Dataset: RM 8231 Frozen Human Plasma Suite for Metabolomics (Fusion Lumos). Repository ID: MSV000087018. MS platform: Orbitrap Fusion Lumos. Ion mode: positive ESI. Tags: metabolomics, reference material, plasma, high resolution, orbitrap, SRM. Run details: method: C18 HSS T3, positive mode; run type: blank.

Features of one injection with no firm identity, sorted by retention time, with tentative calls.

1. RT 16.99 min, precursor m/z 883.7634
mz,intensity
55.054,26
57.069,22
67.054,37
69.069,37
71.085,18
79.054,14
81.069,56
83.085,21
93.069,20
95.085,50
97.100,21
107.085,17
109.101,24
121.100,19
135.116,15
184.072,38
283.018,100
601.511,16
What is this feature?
By mass alone: 135.116 C10H15+, 121.100 C9H13+, 109.101 C8H13+, 107.085 C8H11+, 97.100 C7H13+, 95.085 C7H11+, 93.069 C7H9+, 83.085 C6H11+, 81.069 C6H9+, 79.054 C6H7+, 71.085 C5H11+, 69.069 C5H9+, 67.054 C5H7+, 57.069 C4H9+, 55.054 C4H7+.

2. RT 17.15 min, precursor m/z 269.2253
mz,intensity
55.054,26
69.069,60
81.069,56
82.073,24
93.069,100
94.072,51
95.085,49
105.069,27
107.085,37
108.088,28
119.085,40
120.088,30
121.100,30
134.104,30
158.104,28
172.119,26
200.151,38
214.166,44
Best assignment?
Tentative composition C20H29+. Estimated probability 0.59.
Assigned peaks: 55.054: C4H7+; 69.069: C5H9+; 81.069: C6H9+; 93.069: C7H9+; 95.085: C7H11+; 105.069: C8H9+; 107.085: C8H11+; 119.085: C9H11+; 121.100: C9H13+

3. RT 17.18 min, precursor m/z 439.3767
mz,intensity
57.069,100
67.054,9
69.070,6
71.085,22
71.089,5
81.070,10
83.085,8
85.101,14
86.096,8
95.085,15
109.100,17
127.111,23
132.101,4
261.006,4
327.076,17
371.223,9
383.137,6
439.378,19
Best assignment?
Tentative composition C27H51O4+.
Assigned peaks: 57.069: C4H9+; 67.054: C5H7+; 69.070: C5H9+; 71.085: C5H11+; 81.070: C6H9+; 83.085: C6H11+; 85.101: C6H13+; 95.085: C7H11+; 109.100: C8H13+; 127.111: C8H15O+; 439.378: C27H51O4+ (precursor)

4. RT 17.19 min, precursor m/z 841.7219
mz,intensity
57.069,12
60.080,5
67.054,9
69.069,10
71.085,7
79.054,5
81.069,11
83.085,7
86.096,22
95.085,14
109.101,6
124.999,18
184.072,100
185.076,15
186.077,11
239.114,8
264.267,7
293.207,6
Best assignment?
By mass alone: 109.101 C8H13+, 95.085 C7H11+, 86.096 C5H12N+, 83.085 C6H11+, 81.069 C6H9+, 79.054 C6H7+, 71.085 C5H11+, 69.069 C5H9+, 67.054 C5H7+, 57.069 C4H9+.

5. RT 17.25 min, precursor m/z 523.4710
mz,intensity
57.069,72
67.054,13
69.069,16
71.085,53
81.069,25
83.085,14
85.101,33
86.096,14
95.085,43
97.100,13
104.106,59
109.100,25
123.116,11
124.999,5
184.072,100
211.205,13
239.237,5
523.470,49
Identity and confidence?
By mass alone: 123.116 C9H15+, 109.100 C8H13+, 104.106 C5H14NO+, 97.100 C7H13+, 95.085 C7H11+, 86.096 C5H12N+, 85.101 C6H13+, 83.085 C6H11+, 81.069 C6H9+, 71.085 C5H11+, 69.069 C5H9+, 67.054 C5H7+, 57.069 C4H9+.

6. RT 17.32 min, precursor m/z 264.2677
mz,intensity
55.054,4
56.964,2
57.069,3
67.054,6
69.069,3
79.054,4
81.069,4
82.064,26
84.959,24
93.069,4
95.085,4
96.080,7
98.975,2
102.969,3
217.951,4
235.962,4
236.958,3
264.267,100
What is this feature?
Ion C18H34N+, likely [M+H]+ of C18H33N; structure open. Estimated probability 0.70.
Assigned peaks: 55.054: C4H7+; 57.069: C4H9+; 67.054: C5H7+; 69.069: C5H9+; 79.054: C6H7+; 81.069: C6H9+; 82.064: C5H8N+; 93.069: C7H9+; 95.085: C7H11+; 96.080: C6H10N+; 264.267: C18H34N+ (precursor)

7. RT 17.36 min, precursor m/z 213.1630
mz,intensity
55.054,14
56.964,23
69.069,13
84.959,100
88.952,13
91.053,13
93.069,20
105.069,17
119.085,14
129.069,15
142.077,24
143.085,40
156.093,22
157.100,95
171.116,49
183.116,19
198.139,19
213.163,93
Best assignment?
Ion formula C16H21+; adduct and structure open. Estimated probability 1.00.
Assigned peaks: 55.054: C4H7+; 69.069: C5H9+; 91.053: C7H7+; 93.069: C7H9+; 105.069: C8H9+; 119.085: C9H11+ (C7H10 lost); 129.069: C10H9+ (C6H12 lost); 142.077: C11H10+•; 143.085: C11H11+ (C5H10 lost); 156.093: C12H12+•; 157.100: C12H13+ (C4H8 lost); 171.116: C13H15+ (C3H6 lost); 183.116: C14H15+ (C2H6 lost); 198.139: C15H18+•; 213.163: C16H21+ (precursor)

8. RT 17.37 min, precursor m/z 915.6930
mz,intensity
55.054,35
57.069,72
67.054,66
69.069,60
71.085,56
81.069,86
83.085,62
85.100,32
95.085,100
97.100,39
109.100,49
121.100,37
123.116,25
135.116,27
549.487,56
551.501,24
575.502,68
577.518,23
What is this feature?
By mass alone: 135.116 C10H15+, 123.116 C9H15+, 121.100 C9H13+, 109.100 C8H13+, 97.100 C7H13+, 95.085 C7H11+, 85.100 C6H13+, 83.085 C6H11+, 81.069 C6H9+, 71.085 C5H11+, 69.069 C5H9+, 67.054 C5H7+, 57.069 C4H9+, 55.054 C4H7+.

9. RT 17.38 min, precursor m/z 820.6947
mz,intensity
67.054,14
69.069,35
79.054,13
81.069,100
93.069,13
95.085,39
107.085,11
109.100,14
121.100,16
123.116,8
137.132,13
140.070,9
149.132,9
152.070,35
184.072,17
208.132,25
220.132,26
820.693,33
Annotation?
By mass alone: 152.070 C8H10NO2+, 149.132 C11H17+, 140.070 C7H10NO2+, 137.132 C10H17+, 123.116 C9H15+, 121.100 C9H13+, 109.100 C8H13+, 107.085 C8H11+, 95.085 C7H11+, 93.069 C7H9+, 81.069 C6H9+, 79.054 C6H7+, 69.069 C5H9+, 67.054 C5H7+.

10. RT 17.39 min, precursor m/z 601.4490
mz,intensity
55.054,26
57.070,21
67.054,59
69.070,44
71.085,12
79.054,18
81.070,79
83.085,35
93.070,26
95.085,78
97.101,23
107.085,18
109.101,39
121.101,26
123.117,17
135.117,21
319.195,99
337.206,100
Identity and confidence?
By mass alone: 109.101 C8H13+, 107.085 C8H11+, 97.101 C7H13+, 95.085 C7H11+, 93.070 C7H9+, 83.085 C6H11+, 81.070 C6H9+, 79.054 C6H7+, 71.085 C5H11+, 69.070 C5H9+, 67.054 C5H7+, 57.070 C4H9+, 55.054 C4H7+.

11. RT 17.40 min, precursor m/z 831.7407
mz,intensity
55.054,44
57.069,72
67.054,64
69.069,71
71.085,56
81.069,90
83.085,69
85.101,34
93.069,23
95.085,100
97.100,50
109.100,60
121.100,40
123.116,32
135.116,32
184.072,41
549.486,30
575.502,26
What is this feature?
By mass alone: 135.116 C10H15+, 123.116 C9H15+, 121.100 C9H13+, 109.100 C8H13+, 97.100 C7H13+, 95.085 C7H11+, 93.069 C7H9+, 85.101 C6H13+, 83.085 C6H11+, 81.069 C6H9+, 71.085 C5H11+, 69.069 C5H9+, 67.054 C5H7+, 57.069 C4H9+, 55.054 C4H7+.

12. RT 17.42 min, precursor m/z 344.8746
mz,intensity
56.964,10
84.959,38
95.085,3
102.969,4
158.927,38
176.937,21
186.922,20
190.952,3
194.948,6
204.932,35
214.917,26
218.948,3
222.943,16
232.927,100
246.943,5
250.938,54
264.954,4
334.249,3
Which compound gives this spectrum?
Likely inorganic or metal-containing ion. Estimated probability 0.80.

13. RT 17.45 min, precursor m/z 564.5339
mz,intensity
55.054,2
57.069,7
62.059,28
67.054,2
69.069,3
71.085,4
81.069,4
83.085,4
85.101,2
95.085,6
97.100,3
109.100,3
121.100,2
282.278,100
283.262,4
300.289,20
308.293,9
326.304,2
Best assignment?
Ion C36H70NO3+, likely [M+H]+ of C36H69NO3; structure open. Likely class: Fatty Acyls. Estimated probability 0.85.
Candidates for C36H69NO3 [M+H]+, with the chance of each: N-hexadecanoyl-N-(2-hydroxyethyl)octadec-9-enamide, CCCCCCCCC=CCCCCCCCC(=O)N(CCO)C(=O)CCCCCCCCCCCCCCC: 19%; CCCCCCCCC=CCCCCCCCC(=O)NCCOC(=O)CCCCCCCCCCCCCCC (in silico): 10%; CCCCCCCCC=CCCCCCCCC(=O)OCCNC(=O)CCCCCCCCCCCCCCC (in silico): 7%; not listed: 64%
Assigned peaks: 57.069: C4H9+; 62.059: C2H8NO+; 83.085: C6H11+; 95.085: C7H11+; 282.278: C18H36NO+; 300.289: C18H38NO2+; 308.293: C20H38NO+

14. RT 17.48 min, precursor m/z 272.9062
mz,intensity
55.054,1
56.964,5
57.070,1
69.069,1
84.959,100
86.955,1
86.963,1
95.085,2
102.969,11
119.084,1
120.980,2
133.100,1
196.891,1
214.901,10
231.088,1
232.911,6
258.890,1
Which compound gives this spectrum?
Likely inorganic or metal-containing ion. Estimated probability 0.80.

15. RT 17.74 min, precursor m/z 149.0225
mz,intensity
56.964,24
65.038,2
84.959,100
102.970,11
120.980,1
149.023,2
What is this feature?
Probably not a sample metabolite as such: calcium adduct ion, CaC2H9N2O3+. Estimated probability 0.76.

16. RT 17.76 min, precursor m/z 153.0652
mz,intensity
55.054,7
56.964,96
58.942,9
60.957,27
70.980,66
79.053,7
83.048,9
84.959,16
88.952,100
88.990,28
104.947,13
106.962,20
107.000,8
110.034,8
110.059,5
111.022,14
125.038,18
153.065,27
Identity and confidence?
Tentative composition C7H9N2O2+. This spectrum alone may not be enough to confirm it. Some main peaks are unassigned, so the spectrum may be mixed.

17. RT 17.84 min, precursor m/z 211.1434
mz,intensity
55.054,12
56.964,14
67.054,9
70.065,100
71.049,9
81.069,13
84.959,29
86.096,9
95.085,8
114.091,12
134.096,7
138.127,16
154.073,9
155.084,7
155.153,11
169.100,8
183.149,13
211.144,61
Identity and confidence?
Likely Cyclo(proline-leucine), CC(C)CC1NC(=O)C2CCCN2C1=O or a close isomer (C11H18N2O2, [M+H]+). Estimated probability 0.81.
Candidates for C11H18N2O2 [M+H]+, with the chance of each: Cyclo(proline-leucine), CC(C)CC1NC(=O)C2CCCN2C1=O: 29%; not listed: 71%
Assigned peaks: 55.054: C4H7+; 67.054: C5H7+; 70.065: C4H8N+; 71.049: C4H7O+; 81.069: C6H9+; 86.096: C5H12N+; 95.085: C7H11+; 114.091: C6H12NO+ (C5H7NO lost); 134.096: C9H12N+ (C2H7NO2 lost); 138.127: C9H16N+ (C2H3NO2 lost); 155.153: C9H19N2+ (C2O2 lost); 183.149: C10H19N2O+ (CO lost); 211.144: C11H19N2O2+ (precursor)

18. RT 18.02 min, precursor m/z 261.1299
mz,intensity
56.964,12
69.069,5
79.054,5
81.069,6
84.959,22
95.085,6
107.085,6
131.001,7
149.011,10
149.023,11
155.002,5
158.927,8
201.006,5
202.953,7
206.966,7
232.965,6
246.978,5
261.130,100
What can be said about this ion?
By mass alone: 107.085 C8H11+, 95.085 C7H11+, 81.069 C6H9+, 79.054 C6H7+, 69.069 C5H9+.

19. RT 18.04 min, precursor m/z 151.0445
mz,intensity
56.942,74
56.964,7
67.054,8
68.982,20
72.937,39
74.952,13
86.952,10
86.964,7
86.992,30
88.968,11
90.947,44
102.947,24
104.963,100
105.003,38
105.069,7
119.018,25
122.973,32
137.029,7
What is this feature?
Losses from the precursor: CH4O to 119.018, C2H6O to 105.003. By mass alone: 105.069 C8H9+.

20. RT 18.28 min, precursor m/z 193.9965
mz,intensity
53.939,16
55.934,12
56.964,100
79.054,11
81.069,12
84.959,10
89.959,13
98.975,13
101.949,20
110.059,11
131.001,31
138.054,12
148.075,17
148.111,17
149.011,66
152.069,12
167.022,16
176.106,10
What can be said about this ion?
Probably not a sample metabolite as such: calcium adduct ion, CaC3H8NO6+. Estimated probability 0.74.

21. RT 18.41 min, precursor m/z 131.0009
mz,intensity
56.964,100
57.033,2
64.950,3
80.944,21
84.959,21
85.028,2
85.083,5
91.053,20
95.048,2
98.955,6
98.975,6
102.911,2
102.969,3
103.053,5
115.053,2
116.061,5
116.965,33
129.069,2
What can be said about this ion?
Probably not a sample metabolite as such: calcium adduct ion, CaC3H7O3+. Estimated probability 0.85.

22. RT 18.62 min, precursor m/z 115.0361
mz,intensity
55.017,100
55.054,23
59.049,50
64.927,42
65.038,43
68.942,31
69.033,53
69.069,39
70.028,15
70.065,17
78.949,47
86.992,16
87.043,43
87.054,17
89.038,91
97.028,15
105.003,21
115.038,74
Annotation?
By mass alone: 70.028 C3H4NO+, 59.049 C3H7O+.

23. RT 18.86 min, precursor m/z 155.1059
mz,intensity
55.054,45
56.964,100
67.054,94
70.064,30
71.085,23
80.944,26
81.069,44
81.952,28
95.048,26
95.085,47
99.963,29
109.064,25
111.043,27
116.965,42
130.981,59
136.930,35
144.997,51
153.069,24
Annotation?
Losses from the precursor: C2H6O to 109.064, C2H4O2 to 95.085. By mass alone: 111.043 C6H7O2+, 109.064 C7H9O+, 95.085 C7H11+, 95.048 C6H7O+, 81.069 C6H9+, 71.085 C5H11+, 67.054 C5H7+, 55.054 C4H7+.

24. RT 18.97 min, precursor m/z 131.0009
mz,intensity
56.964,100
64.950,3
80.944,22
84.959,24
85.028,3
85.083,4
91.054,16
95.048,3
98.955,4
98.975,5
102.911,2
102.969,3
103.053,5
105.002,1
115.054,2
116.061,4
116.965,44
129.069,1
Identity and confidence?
Probably not a sample metabolite as such: calcium adduct ion, CaC3H7O3+. Estimated probability 0.85.

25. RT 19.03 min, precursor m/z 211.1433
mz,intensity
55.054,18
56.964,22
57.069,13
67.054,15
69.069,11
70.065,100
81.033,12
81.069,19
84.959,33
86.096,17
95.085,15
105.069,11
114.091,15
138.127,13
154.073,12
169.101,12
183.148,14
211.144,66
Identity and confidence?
Likely Cyclo(proline-leucine), CC(C)CC1NC(=O)C2CCCN2C1=O or a close isomer (C11H18N2O2, [M+H]+). Estimated probability 0.80.
Candidates for C11H18N2O2 [M+H]+, with the chance of each: Cyclo(proline-leucine), CC(C)CC1NC(=O)C2CCCN2C1=O: 29%; not listed: 71%
Assigned peaks: 55.054: C4H7+; 57.069: C4H9+; 67.054: C5H7+; 69.069: C5H9+; 70.065: C4H8N+; 81.033: C5H5O+; 81.069: C6H9+; 86.096: C5H12N+; 95.085: C7H11+; 105.069: C8H9+; 114.091: C6H12NO+ (C5H7NO lost); 138.127: C9H16N+ (C2H3NO2 lost); 154.073: C7H10N2O2+•; 183.148: C10H19N2O+ (CO lost); 211.144: C11H19N2O2+ (precursor)
